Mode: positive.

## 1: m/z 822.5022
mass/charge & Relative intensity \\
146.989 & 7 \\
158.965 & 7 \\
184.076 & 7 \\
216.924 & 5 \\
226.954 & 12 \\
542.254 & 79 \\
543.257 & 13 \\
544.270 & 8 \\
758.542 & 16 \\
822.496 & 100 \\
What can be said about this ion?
Tentative composition C46H74NNaO8P+. This ion alone may not settle the call. It comes off at 551 s.

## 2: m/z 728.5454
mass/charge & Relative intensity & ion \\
158.081 & 9 & C7H12NO3+ \\
184.072 & 29 &  \\
209.132 & 15 & C16H17+ \\
213.160 & 9 &  \\
227.143 & 24 & C16H19O+ \\
319.239 & 29 & C24H31+ \\
337.251 & 66 & C24H33O+ \\
338.254 & 16 &  \\
412.282 & 100 &  \\
413.286 & 27 &  \\
What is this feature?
Tentative composition C44H74NO7+. Confidence 0.86. It comes off at 492 s.

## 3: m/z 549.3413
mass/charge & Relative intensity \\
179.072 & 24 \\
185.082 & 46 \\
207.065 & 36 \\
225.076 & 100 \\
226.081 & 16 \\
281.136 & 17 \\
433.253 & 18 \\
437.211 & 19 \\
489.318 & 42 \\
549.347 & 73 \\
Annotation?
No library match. No formula scored well. Precursor loses C2H4O2 to 489.318. It comes off at 478 s.

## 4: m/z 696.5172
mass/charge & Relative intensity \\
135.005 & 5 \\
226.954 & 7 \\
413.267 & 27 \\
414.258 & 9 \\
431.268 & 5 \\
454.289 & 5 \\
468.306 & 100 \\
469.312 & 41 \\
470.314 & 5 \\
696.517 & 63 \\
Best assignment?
Tentative composition C42H72NaO6+. The selected precursor is its M+1 isotope peak. It comes off at 536 s.

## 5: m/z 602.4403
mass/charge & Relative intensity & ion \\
137.133 & 52 & C10H17+ \\
209.132 & 10 & C16H17+ \\
213.165 & 9 & C16H21+ \\
227.143 & 10 & C16H19O+ \\
319.242 & 20 & C24H31+ \\
337.251 & 53 & C24H33O+ \\
338.254 & 12 &  \\
412.283 & 100 & C26H38NO3+ \\
413.289 & 31 &  \\
430.293 & 17 & C26H40NO4+ \\
Best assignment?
Tentative composition C36H60NO6+. Confidence 0.54. It comes off at 385 s.

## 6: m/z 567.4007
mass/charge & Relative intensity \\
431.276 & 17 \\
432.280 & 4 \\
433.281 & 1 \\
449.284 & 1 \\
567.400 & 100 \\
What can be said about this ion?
Ion C34H56NaO5+, likely [M+Na]+ of C34H56O5; structure open. This ion alone may not settle the call. Confidence 0.79. It comes off at 451 s.

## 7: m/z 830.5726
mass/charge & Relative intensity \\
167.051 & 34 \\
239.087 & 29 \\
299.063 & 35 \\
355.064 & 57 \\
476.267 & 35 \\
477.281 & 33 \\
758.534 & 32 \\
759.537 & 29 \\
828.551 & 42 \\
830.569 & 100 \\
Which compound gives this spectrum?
Tentative composition C46H82NNaO8P+. A better scan would help confirm this. It comes off at 546 s.

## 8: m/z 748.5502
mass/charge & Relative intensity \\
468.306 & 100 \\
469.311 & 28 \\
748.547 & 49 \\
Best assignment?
Tentative composition C44H78NO6S+. This ion alone may not settle the call. Some main peaks are unassigned, so the spectrum may be mixed. It comes off at 544 s.

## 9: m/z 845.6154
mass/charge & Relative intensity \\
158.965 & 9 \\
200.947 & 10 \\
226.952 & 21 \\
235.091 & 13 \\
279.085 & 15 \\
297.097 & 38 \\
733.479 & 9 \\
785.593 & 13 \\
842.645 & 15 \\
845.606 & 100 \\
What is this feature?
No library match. No formula scored well. Precursor loses C2H4O2 to 785.593. It comes off at 614 s.

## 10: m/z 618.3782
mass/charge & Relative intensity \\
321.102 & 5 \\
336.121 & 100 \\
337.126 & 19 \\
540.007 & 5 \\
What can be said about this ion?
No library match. Formula candidates: C38H52NO6+, score 0.08. It comes off at 368 s.

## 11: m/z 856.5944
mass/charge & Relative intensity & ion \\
337.252 & 33 & C24H33O+ \\
338.256 & 11 &  \\
354.278 & 10 & C24H36NO+ \\
355.261 & 17 & C24H35O2+ \\
373.255 & 9 &  \\
412.284 & 100 & C26H38NO3+ \\
413.291 & 24 & C23H41O6+ \\
430.294 & 37 & C26H40NO4+ \\
431.299 & 13 &  \\
448.309 & 7 & C26H42NO5+ \\
Identity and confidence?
Tentatively CC(CCC(=O)OC1CCC2(C)C(C1)CC(O)C1C2CC(O)C2(C)C(C(C)CCC(=O)NCC(=O)O)CCC12)C1CCC2C3C(O)CC4CC(O)CCC4(C)C3CC(O)C12C or a related isomer (C50H81NO10, [M+H]+). Confidence 0.52. It comes off at 355 s.
Structure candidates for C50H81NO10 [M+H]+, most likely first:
  CC(CCC(=O)OC1CCC2(C)C(C1)CC(O)C1C2CC(O)C2(C)C(C(C)CCC(=O)NCC(=O)O)CCC12)C1CCC2C3C(O)CC4CC(O)CCC4(C)C3CC(O)C12C, p=28%
  CC(CCC(=O)NCC(=O)OC1CCC2(C)C(C1)CC(O)C1C2CC(O)C2(C)C(C(C)CCC(=O)O)CCC12)C1CCC2C3C(O)CC4CC(O)CCC4(C)C3CC(O)C12C, p=25%
  something else, p=47%

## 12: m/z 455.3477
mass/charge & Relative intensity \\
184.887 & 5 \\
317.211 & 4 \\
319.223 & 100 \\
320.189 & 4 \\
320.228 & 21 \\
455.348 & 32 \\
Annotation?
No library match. Formula candidates: C25H47N2O5+, score 0.11. It comes off at 521 s.

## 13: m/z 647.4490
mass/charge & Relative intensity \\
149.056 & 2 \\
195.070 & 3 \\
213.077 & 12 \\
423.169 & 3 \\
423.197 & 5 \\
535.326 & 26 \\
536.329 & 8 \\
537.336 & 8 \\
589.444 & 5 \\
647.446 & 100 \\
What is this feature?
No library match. Formula candidates: C36H64NaO8+, score 0.08. It comes off at 543 s.

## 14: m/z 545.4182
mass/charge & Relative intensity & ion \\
137.132 & 84 & C10H17+ \\
138.136 & 11 &  \\
213.164 & 7 & C16H21+ \\
245.152 & 9 & C16H21O2+ \\
337.250 & 6 &  \\
355.261 & 100 & C24H35O2+ \\
356.265 & 28 &  \\
373.271 & 12 & C24H37O3+ \\
374.280 & 5 &  \\
491.384 & 7 & C34H51O2+ loss of 3 H2O \\
Annotation?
Ion C34H57O5+, likely [M+H]+ of C34H56O5; structure open. Confidence 0.82. It comes off at 451 s.
Structure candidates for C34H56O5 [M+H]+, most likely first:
  CC(C)=CCCC(C)=CCOC(=O)CCC(C)C1CCC2C3C(O)CC4CC(O)CCC4(C)C3CC(O)C12C, p=14%
  CCCCCC=CC=CCOC(=O)CCC(C)C1CCC2C3C(O)CC4CC(O)CCC4(C)C3CC(O)C12C (in silico), p=5%
  CC(CCC(=O)OC1CC2CCC1(C)C2(C)C)C1CCC2C3C(O)CC4CC(O)CCC4(C)C3CC(O)C12C (in silico), p=3%
  CCCCCC=CC=CCOC(=O)CCC(C)C1CCC2C3C(O)C(O)C4CC(O)CCC4(C)C3CCC12C (in silico), p=3%
  something else, p=75%

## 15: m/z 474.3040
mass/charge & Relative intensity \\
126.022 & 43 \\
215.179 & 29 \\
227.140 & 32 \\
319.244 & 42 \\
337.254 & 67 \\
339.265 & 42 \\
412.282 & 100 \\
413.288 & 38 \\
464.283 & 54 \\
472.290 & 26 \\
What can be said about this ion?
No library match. No formula scored well. It comes off at 380 s.

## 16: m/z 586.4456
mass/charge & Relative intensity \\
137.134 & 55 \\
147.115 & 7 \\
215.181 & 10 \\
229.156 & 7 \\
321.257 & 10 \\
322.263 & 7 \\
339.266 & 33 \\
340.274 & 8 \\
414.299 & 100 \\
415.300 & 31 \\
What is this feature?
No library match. No formula scored well. Low-mass fragments fit 137.134 C10H17+. It comes off at 429 s.

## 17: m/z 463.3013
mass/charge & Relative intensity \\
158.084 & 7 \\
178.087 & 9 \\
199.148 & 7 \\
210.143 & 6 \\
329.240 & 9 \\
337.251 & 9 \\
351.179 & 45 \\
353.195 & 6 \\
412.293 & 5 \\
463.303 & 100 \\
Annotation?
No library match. Formula candidates: C22H43N2O8+, score 0.14. It comes off at 478 s.

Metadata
Source given for the study: animalia
Mass spectrometer: maXis
Preparation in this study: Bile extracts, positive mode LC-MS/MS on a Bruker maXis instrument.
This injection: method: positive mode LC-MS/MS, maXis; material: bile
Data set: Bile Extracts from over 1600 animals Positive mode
Keywords: Bile Acids, Animals, Bile Salts
